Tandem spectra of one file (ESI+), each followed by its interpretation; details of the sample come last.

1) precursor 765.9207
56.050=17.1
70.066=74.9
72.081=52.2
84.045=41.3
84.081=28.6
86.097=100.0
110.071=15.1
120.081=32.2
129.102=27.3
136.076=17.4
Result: Fragments with one fitting formula: 136.076 C8H10NO+, 129.102 C6H13N2O+, 120.081 C8H10N+, 110.071 C5H8N3+, 86.097 C5H12N+, 84.081 C5H10N+, 84.045 C4H6NO+, 72.081 C4H10N+, 70.066 C4H8N+, 56.050 C3H6N+. Commonly read as 136.076 (tyrosine immonium), 120.081 (phenylalanine immonium), 110.071 (histidine immonium), though other structures fit. No confident formula. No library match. Retention 4.9 min.

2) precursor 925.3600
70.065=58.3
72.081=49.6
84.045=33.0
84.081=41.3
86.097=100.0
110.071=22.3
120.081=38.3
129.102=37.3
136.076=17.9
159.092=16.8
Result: Fragments with one fitting formula: 159.092 C10H11N2+, 136.076 C8H10NO+, 129.102 C6H13N2O+, 120.081 C8H10N+, 110.071 C5H8N3+, 86.097 C5H12N+, 84.081 C5H10N+, 84.045 C4H6NO+, 72.081 C4H10N+, 70.065 C4H8N+. Commonly read as 159.092 (tryptophan immonium), 136.076 (tyrosine immonium), 120.081 (phenylalanine immonium), though other structures fit. No confident formula. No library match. Retention 5.0 min.

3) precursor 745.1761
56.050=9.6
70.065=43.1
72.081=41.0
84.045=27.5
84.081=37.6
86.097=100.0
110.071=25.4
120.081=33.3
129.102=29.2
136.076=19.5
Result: Fragments with one fitting formula: 136.076 C8H10NO+, 129.102 C6H13N2O+, 120.081 C8H10N+, 110.071 C5H8N3+, 86.097 C5H12N+, 84.081 C5H10N+, 84.045 C4H6NO+, 72.081 C4H10N+, 70.065 C4H8N+, 56.050 C3H6N+. Commonly read as 136.076 (tyrosine immonium), 120.081 (phenylalanine immonium), 110.071 (histidine immonium), though other structures fit. No confident formula. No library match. Retention 5.0 min.

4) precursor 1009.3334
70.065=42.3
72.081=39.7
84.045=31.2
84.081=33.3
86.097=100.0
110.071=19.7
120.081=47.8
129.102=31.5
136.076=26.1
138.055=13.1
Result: Fragments with one fitting formula: 138.055 C7H8NO2+, 136.076 C8H10NO+, 129.102 C6H13N2O+, 120.081 C8H10N+, 110.071 C5H8N3+, 86.097 C5H12N+, 84.081 C5H10N+, 84.045 C4H6NO+, 72.081 C4H10N+, 70.065 C4H8N+. Commonly read as 136.076 (tyrosine immonium), 120.081 (phenylalanine immonium), 110.071 (histidine immonium), though other structures fit. No confident formula. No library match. Retention 5.0 min.

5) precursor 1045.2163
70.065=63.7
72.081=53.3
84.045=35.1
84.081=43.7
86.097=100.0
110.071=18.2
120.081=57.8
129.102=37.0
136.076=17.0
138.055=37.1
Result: Fragments with one fitting formula: 138.055 C7H8NO2+, 136.076 C8H10NO+, 129.102 C6H13N2O+, 120.081 C8H10N+, 110.071 C5H8N3+, 86.097 C5H12N+, 84.081 C5H10N+, 84.045 C4H6NO+, 72.081 C4H10N+, 70.065 C4H8N+. Commonly read as 136.076 (tyrosine immonium), 120.081 (phenylalanine immonium), 110.071 (histidine immonium), though other structures fit. No confident formula. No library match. Retention 5.1 min.

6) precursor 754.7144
70.066=61.5 [C4H8N+]
72.081=38.4 [C4H10N+]
84.045=49.1 [C4H6NO+]
84.081=44.0 [C5H10N+]
86.097=100.0 [C5H12N+]
87.056=8.4 [C3H7N2O+]
110.071=22.7 [C5H8N3+]
120.081=40.0 [C8H10N+]
129.103=35.8 [C6H13N2O+]
136.076=21.2 [C8H10NO+]
Result: Ion formula probably C44H92N5O4+. Another ion of the same compound would help confirm this. Retention 5.2 min.

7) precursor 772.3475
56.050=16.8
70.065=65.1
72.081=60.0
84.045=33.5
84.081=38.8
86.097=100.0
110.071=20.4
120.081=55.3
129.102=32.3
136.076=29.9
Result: Fragments with one fitting formula: 136.076 C8H10NO+, 129.102 C6H13N2O+, 120.081 C8H10N+, 110.071 C5H8N3+, 86.097 C5H12N+, 84.081 C5H10N+, 84.045 C4H6NO+, 72.081 C4H10N+, 70.065 C4H8N+, 56.050 C3H6N+. Commonly read as 136.076 (tyrosine immonium), 120.081 (phenylalanine immonium), 110.071 (histidine immonium), though other structures fit. No confident formula. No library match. Retention 5.2 min.

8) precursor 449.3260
81.070=8.4 [C6H9+]
105.070=10.0 [C8H9+]
113.096=10.5 [C7H13O+]
145.101=12.4 [C11H13+]
159.118=17.4 [C12H15+]
161.133=7.8 [C12H17+]
213.164=26.3 [C16H21+]
409.162=8.1
413.305=100.0 [C27H41O3+]
414.308=8.3
Result: Tentatively CC(CCC(O)C(C)C(=O)O)C1CCC2C3C(O)CC4CC(O)CCC4(C)C3CC(O)C12C or a related isomer (C27H46O6, [M+H-H2O]+). Retention 5.2 min.
Ranked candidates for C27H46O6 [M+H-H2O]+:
- CC(CCCC(C)(O)C(=O)O)C1CCC2C3C(O)CC4CC(O)CCC4(C)C3CC(O)C12C 0.10
- CC(CCC(O)C(C)C(=O)O)C1CCC2C3C(O)CC4CC(O)CCC4(C)C3CC(O)C12C 0.04
- something else 0.86

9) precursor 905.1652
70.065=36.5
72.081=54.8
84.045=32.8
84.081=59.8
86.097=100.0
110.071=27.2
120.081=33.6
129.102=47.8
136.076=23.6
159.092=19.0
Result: Fragments with one fitting formula: 159.092 C10H11N2+, 136.076 C8H10NO+, 129.102 C6H13N2O+, 120.081 C8H10N+, 110.071 C5H8N3+, 86.097 C5H12N+, 84.081 C5H10N+, 84.045 C4H6NO+, 72.081 C4H10N+, 70.065 C4H8N+. Commonly read as 159.092 (tryptophan immonium), 136.076 (tyrosine immonium), 120.081 (phenylalanine immonium), though other structures fit. No confident formula. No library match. Retention 5.4 min.

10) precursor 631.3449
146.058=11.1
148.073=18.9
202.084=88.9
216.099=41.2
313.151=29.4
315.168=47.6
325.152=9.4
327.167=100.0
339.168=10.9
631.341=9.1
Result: No confident formula. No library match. Retention 5.4 min.

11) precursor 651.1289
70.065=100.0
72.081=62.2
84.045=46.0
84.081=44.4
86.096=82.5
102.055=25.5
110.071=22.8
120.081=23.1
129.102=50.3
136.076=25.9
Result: Fragments with one fitting formula: 136.076 C8H10NO+, 129.102 C6H13N2O+, 120.081 C8H10N+, 110.071 C5H8N3+, 102.055 C4H8NO2+, 86.096 C5H12N+, 84.081 C5H10N+, 84.045 C4H6NO+, 72.081 C4H10N+, 70.065 C4H8N+. Commonly read as 136.076 (tyrosine immonium), 120.081 (phenylalanine immonium), 110.071 (histidine immonium), though other structures fit. No confident formula. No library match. Retention 5.5 min.

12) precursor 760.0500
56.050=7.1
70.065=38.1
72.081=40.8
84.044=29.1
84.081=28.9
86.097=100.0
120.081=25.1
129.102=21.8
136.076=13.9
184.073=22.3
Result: Fragments with one fitting formula: 136.076 C8H10NO+, 120.081 C8H10N+, 86.097 C5H12N+, 84.081 C5H10N+, 84.044 C4H6NO+, 72.081 C4H10N+, 70.065 C4H8N+, 56.050 C3H6N+. Commonly read as 120.081 (phenylalanine immonium), 84.081 (lysine or pipecolate immonium), 84.044 (glutamate or glutamine fragment), though other structures fit. No confident formula. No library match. Retention 5.7 min.

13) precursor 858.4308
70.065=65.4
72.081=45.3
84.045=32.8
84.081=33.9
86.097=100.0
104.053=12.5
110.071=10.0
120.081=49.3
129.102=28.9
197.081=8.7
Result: Fragments with one fitting formula: 120.081 C8H10N+, 110.071 C5H8N3+, 86.097 C5H12N+, 84.081 C5H10N+, 84.045 C4H6NO+, 72.081 C4H10N+, 70.065 C4H8N+. Commonly read as 120.081 (phenylalanine immonium), 86.097 (leucine or isoleucine immonium), 84.081 (lysine or pipecolate immonium), though other structures fit. No confident formula. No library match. Retention 6.0 min.

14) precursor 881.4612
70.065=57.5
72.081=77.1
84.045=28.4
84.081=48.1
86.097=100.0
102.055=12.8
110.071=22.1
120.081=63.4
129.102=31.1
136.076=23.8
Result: Fragments with one fitting formula: 136.076 C8H10NO+, 129.102 C6H13N2O+, 120.081 C8H10N+, 110.071 C5H8N3+, 102.055 C4H8NO2+, 86.097 C5H12N+, 84.081 C5H10N+, 84.045 C4H6NO+, 72.081 C4H10N+, 70.065 C4H8N+. Commonly read as 136.076 (tyrosine immonium), 120.081 (phenylalanine immonium), 110.071 (histidine immonium), though other structures fit. No confident formula. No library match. Retention 6.1 min.
